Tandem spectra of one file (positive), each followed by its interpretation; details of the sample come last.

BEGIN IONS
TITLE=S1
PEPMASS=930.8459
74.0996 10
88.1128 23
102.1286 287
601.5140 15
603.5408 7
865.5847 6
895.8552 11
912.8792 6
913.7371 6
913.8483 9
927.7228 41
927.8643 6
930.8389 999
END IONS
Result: By mass alone: 102.1286 C6H16N+, 88.1128 C5H14N+. No formula scored well. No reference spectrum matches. RT 10.3 min.

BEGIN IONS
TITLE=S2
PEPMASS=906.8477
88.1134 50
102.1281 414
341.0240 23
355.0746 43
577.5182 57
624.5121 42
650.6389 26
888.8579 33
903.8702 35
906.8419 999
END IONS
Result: Tentative composition C57H112NO6+. RT 10.4 min.

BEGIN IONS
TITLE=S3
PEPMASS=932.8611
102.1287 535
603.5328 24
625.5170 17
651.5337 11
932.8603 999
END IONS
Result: Tentative composition C59H114NO6+. RT 10.4 min.

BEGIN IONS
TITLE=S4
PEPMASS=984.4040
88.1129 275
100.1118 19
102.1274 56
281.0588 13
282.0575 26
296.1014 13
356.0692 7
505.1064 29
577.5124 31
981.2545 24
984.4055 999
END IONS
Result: By mass alone: 102.1274 C6H16N+, 100.1118 C6H14N+, 88.1129 C5H14N+. No formula scored well. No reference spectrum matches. RT 10.5 min.

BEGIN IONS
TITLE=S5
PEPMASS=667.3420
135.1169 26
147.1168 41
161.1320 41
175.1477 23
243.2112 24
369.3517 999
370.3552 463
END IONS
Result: Tentative formulas, best first: C36H52NaO10+ 0.12. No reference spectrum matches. RT 10.8 min.

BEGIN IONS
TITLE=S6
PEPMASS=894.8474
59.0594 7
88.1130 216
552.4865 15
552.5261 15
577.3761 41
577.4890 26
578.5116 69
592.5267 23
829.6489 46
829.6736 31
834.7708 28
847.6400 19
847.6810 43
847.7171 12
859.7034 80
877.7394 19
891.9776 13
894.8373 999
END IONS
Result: Tentative composition C56H112NO6+. RT 10.6 min.

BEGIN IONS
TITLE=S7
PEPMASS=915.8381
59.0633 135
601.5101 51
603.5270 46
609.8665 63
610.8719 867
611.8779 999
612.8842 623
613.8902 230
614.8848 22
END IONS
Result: Tentative composition C59H111O6+. Another ion of the same compound would help confirm this. Some main peaks are unassigned, so the spectrum may be mixed. RT 10.5 min.

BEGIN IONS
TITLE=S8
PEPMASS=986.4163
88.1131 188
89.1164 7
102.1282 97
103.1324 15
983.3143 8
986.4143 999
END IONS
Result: By mass alone: 102.1282 C6H16N+, 88.1131 C5H14N+. No formula scored well. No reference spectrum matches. RT 10.5 min.

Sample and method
Run type: pooled QC
Method: positive mode
Project: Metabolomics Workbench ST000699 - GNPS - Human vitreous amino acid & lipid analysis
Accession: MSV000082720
